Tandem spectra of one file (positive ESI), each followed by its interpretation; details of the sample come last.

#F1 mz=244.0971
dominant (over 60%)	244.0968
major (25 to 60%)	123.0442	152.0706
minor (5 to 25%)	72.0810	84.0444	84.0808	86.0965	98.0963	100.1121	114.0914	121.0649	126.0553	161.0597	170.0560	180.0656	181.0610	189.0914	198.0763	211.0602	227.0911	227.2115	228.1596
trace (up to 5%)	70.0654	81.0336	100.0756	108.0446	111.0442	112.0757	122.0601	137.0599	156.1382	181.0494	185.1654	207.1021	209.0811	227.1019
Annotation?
Composition C14H14NO3+; not identified further. This scan alone may not settle the call. RT 0.8 min.

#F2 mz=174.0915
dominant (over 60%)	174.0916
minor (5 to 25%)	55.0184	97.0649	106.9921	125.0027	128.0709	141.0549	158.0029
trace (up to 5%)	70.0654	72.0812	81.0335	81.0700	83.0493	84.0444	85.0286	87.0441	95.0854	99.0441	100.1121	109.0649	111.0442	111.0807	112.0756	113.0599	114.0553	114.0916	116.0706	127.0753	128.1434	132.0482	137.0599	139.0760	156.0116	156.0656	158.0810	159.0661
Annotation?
Composition C11H12NO+; not identified further. This scan alone may not settle the call. RT 0.8 min.

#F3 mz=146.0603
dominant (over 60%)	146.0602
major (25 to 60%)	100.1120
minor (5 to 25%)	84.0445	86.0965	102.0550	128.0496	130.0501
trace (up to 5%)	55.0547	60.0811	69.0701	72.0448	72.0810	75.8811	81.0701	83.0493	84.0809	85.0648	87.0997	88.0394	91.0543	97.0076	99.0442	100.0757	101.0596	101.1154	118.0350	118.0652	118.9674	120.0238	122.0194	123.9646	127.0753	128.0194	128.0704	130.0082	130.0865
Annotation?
Composition C9H8NO+; not identified further. This scan alone may not settle the call. RT 0.8 min.

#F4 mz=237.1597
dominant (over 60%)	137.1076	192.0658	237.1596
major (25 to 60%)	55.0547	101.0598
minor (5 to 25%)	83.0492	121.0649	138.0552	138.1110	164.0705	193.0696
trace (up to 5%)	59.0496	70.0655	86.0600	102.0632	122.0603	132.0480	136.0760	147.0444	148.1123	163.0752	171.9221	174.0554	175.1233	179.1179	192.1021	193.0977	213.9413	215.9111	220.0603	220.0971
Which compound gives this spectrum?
Best ion formula, uncertain: C13H21N2O2+. RT 0.8 min.
Fragment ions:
- 55.0547 C4H7+ loss of C9H14N2O2
- 83.0492 C5H7O+ loss of C8H14N2O
- 101.0598 C5H9O2+ loss of C8H12N2
- 121.0649 C8H9O+ loss of C5H12N2O
- 137.1076 C8H13N2+ loss of C5H8O2
- 138.0552 C7H8NO2+ loss of C6H13N
- 164.0705 C9H10NO2+ loss of C4H11N
- 179.1179 C10H15N2O+ loss of C3H6O
- 192.1021 C11H14NO2+ loss of C2H7N
- 237.1596 C13H21N2O2+ (precursor)

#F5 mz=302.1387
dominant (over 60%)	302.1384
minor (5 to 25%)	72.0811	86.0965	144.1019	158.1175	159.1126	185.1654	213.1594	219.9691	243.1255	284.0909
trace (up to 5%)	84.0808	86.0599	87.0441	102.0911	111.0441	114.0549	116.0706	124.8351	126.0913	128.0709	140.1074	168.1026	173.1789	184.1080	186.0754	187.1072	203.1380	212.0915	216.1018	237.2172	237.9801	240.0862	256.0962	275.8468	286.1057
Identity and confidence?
Best ion formula, uncertain: C17H20NO4+. This scan alone may not settle the call. RT 0.8 min.
Fragment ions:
- 72.0811 C4H10N+
- 84.0808 C5H10N+
- 86.0599 C4H8NO+
- 86.0965 C5H12N+
- 87.0441 C4H7O2+
- 102.0911 C5H12NO+
- 111.0441 C6H7O2+ loss of C11H13NO2
- 114.0549 C5H8NO2+ loss of C12H12O2
- 116.0706 C5H10NO2+ loss of C12H10O2
- 126.0913 C7H12NO+ loss of C10H8O3
- 128.0709 C6H10NO2+ loss of C11H10O2
- 140.1074 C8H14NO+ loss of C9H6O3
- 144.1019 C7H14NO2+ loss of C10H6O2
- 168.1026 C9H14NO2+ loss of C8H6O2
- 186.0754 C8H12NO4+ loss of C9H8
- 212.0915 C10H14NO4+ loss of C7H6
- 216.1018 C13H14NO2+ loss of C4H6O2
- 243.1255 C15H17NO2+•
- 256.0962 C15H14NO3+ loss of C2H6O
- 302.1384 C17H20NO4+ (precursor)

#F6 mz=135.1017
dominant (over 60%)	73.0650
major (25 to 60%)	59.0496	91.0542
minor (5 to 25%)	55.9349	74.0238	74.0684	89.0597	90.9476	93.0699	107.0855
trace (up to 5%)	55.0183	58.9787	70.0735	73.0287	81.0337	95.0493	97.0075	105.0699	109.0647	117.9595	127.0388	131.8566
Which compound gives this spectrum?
Likely formula C6H14O3 ([M+H]+, ion C6H15O3+). Class: Organooxygen compounds. This scan alone may not settle the call. RT 0.8 min.
Fragment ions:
- 59.0496 C3H7O+ loss of C3H8O2
- 73.0287 C3H5O2+ loss of C3H10O
- 73.0650 C4H9O+ loss of C2H6O2
- 89.0597 C4H9O2+ loss of C2H6O

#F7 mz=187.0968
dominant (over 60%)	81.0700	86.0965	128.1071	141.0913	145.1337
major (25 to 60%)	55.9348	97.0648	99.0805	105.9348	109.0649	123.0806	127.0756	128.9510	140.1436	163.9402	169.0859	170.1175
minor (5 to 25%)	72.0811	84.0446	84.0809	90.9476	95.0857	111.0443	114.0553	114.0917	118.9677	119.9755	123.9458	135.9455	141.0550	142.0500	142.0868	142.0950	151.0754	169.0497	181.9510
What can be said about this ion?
Losses from the precursor: H2O to 169.0859, CH2O2 to 141.0913, C2H4O2 to 127.0756, CH2O2 + H2O to 123.0806. Low-mass fragments fit 142.0868 C7H12NO2+, 142.0500 C6H8NO3+, 141.0913 C8H13O2+, 141.0550 C7H9O3+, 127.0756 C7H11O2+, 123.0806 C8H11O+, 114.0917 C6H12NO+, 114.0553 C5H8NO2+, 111.0443 C6H7O2+, 109.0649 C7H9O+, 99.0805 C6H11O+, 97.0648 C6H9O+, 95.0857 C7H11+, 84.0809 C5H10N+, 81.0700 C6H9+. Commonly read as 84.0809 (lysine or pipecolate immonium), though other structures fit. RT 0.8 min.

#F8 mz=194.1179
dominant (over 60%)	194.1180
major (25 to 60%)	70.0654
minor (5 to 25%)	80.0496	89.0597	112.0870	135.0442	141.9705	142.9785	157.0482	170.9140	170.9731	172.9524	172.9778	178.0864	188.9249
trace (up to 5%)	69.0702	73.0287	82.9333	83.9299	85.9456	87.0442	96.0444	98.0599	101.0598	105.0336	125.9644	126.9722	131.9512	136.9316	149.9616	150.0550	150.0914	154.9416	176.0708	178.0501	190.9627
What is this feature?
Composition C11H16NO2+; not identified further. This scan alone may not settle the call. RT 0.8 min.

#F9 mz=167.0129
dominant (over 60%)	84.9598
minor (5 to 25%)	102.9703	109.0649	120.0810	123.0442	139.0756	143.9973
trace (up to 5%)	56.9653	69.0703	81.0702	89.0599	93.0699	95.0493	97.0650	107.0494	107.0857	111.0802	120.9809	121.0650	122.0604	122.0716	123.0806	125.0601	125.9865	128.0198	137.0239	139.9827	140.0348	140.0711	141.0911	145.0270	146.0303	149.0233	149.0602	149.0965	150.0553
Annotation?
Probably not a sample metabolite as such: calcium adduct ion, CaC5H7N2O2+. RT 0.8 min.

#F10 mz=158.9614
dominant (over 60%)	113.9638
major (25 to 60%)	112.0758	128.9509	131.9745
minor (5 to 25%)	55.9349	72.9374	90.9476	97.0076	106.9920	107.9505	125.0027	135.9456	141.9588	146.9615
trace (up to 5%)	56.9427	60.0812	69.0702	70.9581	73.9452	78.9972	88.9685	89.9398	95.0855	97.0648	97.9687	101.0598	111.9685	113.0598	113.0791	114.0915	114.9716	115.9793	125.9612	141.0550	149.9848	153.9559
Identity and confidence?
Reads as inorganic or metal-containing ion. RT 0.9 min.

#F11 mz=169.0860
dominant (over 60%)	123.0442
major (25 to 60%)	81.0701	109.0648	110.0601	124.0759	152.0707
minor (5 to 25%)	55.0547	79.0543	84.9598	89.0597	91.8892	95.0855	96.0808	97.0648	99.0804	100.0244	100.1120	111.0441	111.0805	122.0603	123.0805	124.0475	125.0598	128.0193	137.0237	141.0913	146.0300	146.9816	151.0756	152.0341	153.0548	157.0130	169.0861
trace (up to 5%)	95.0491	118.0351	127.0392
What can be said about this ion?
Likely formula C9H12O3 ([M+H]+, ion C9H13O3+). RT 0.9 min.
Fragment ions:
- 55.0547 C4H7+ loss of C5H6O3
- 79.0543 C6H7+ loss of C3H6O3
- 81.0701 C6H9+ loss of C3H4O3
- 89.0597 C4H9O2+ loss of C5H4O
- 95.0491 C6H7O+ loss of C3H6O2
- 95.0855 C7H11+ loss of C2H2O3
- 97.0648 C6H9O+ loss of C3H4O2
- 99.0804 C6H11O+ loss of C3H2O2
- 109.0648 C7H9O+ loss of C2H4O2
- 111.0441 C6H7O2+ loss of C3H6O
- 111.0805 C7H11O+ loss of C2H2O2
- 123.0442 C7H7O2+ loss of C2H6O
- 123.0805 C8H11O+ loss of CH2O2
- 125.0598 C7H9O2+ loss of C2H4O
- 127.0392 C6H7O3+ loss of C3H6
- 141.0913 C8H13O2+ loss of CO
- 151.0756 C9H11O2+ loss of H2O
- 153.0548 C8H9O3+ loss of CH4
- 169.0861 C9H13O3+ (precursor)

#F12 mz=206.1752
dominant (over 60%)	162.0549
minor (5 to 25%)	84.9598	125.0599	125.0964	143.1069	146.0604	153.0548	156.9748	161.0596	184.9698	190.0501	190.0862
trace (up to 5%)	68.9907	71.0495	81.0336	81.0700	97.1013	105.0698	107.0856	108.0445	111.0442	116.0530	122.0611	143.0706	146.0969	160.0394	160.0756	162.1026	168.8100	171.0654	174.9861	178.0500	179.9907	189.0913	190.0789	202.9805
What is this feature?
Composition C10H24NO3+; not identified further. Some main peaks are unassigned, so the spectrum may be mixed. RT 0.9 min.

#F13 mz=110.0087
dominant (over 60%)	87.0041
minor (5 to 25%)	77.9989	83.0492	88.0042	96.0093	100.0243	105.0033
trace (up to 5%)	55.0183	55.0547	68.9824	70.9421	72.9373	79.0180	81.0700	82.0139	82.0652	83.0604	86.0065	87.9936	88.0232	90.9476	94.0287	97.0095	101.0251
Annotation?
Probably not a sample metabolite as such: magnesium adduct ion, MgC3H4NO2+. RT 0.9 min.

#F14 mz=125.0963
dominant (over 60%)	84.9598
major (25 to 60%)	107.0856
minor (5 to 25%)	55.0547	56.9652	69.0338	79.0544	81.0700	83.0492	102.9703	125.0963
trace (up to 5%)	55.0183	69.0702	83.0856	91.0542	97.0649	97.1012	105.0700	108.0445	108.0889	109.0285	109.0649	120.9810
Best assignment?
Likely formula C8H12O ([M+H]+, ion C8H13O+). Some main peaks are unassigned, so the spectrum may be mixed. RT 0.9 min.

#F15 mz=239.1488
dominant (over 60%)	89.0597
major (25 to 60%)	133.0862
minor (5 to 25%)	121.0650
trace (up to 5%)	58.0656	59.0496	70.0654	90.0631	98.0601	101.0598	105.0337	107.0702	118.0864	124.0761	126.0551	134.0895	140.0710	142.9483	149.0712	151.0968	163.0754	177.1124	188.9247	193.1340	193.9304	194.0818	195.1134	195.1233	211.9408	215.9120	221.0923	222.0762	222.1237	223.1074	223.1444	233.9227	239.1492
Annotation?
[M+H]+ of C10H22O6; best candidate, uncertain: pentaethylene glycol, OCCOCCOCCOCCOCCO. RT 0.9 min.
Candidates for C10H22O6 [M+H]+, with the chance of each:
- pentaethylene glycol, OCCOCCOCCOCCOCCO 0.52
- other 0.48
Fragment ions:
- 89.0597 C4H9O2+ loss of C6H14O4
- 121.0650 C8H9O+ loss of C2H14O5
- 133.0862 C6H13O3+ loss of C4H10O3
- 239.1492 C10H23O6+ (precursor)

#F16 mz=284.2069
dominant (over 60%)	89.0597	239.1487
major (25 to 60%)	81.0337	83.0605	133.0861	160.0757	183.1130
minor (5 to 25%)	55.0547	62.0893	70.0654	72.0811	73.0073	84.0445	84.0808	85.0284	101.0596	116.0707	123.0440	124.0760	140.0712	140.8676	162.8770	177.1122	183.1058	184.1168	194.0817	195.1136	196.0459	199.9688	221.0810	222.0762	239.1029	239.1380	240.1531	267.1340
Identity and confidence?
Composition C12H30NO6+; not identified further. This scan alone may not settle the call. RT 1.0 min.
Fragment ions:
- 55.0547 C4H7+
- 81.0337 C5H5O+
- 85.0284 C4H5O2+ loss of C8H25NO4
- 89.0597 C4H9O2+ loss of C8H21NO4
- 101.0596 C5H9O2+ loss of C7H21NO4
- 123.0440 C7H7O2+ loss of C5H23NO4
- 133.0861 C6H13O3+ loss of C6H17NO3
- 239.1487 C10H23O6+ loss of C2H7N

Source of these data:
Species: Homo sapiens
MS platform: Q Exactive
Study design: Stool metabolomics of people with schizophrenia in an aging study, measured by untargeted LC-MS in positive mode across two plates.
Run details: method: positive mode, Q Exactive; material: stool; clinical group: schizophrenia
Title: Schizophrenia and aging study
